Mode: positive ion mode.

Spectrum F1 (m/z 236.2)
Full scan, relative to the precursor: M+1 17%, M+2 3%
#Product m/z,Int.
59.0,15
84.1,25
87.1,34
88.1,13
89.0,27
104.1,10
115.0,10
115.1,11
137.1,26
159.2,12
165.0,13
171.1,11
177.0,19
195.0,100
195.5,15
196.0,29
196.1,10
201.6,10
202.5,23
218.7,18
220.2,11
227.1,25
Tentative composition C12H22N5+. This spectrum alone may not be enough to confirm it. Elutes at 7.9 min. CE 15.

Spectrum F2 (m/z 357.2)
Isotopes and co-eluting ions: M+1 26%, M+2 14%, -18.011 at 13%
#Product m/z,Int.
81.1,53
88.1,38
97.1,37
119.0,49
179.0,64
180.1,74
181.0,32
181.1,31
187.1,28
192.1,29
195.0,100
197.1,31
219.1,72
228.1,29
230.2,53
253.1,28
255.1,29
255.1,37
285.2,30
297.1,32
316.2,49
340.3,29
Tentative composition C20H30NaO4+. This spectrum alone may not be enough to confirm it. Elutes at 9.7 min. CE 15.

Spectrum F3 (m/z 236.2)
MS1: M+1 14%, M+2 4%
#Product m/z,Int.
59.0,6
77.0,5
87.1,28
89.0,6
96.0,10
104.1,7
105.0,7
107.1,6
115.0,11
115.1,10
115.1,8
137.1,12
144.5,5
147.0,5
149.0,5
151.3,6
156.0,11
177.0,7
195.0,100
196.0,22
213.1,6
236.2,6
Tentative composition C12H22N5+. This spectrum alone may not be enough to confirm it. Elutes at 8.3 min. CE 15.

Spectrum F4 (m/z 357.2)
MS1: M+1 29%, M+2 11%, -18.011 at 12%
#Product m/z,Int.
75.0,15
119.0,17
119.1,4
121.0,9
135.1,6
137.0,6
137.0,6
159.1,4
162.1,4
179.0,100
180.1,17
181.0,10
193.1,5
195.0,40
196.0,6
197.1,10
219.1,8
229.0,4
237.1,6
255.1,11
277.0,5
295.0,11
Tentative composition C17H29N2O6+. This spectrum alone may not be enough to confirm it. Elutes at 8.7 min. CE 15.

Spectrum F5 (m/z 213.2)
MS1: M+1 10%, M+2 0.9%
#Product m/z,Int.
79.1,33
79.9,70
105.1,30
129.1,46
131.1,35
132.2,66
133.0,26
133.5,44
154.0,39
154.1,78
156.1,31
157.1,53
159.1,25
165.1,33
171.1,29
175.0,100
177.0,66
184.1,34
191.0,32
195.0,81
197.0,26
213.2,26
Tentative composition C16H21+. This spectrum alone may not be enough to confirm it. Elutes at 9.7 min. CE 15.

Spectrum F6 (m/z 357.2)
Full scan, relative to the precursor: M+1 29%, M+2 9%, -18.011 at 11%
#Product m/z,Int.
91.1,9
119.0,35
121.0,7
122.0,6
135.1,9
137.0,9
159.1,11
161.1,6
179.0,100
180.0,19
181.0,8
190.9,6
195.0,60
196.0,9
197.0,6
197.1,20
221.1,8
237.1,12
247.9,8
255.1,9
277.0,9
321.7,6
Tentative composition C17H29N2O6+. This spectrum alone may not be enough to confirm it. Elutes at 8.6 min. CE 15.

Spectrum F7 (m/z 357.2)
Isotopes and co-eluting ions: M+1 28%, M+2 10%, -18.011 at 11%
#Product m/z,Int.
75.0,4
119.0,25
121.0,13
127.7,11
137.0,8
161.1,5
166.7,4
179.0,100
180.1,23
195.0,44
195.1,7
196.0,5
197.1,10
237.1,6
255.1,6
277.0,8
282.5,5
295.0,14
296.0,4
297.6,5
Tentative composition C17H29N2O6+. This spectrum alone may not be enough to confirm it. Elutes at 8.6 min. CE 15.

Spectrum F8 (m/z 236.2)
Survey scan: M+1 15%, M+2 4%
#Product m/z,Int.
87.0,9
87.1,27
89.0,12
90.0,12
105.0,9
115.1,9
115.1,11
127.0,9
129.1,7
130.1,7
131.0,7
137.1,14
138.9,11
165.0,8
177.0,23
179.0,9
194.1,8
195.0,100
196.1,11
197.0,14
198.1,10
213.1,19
Tentative composition C12H22N5+. This spectrum alone may not be enough to confirm it. Elutes at 8.1 min. CE 15.

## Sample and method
Instrument: Waters SYNAPT G2-S
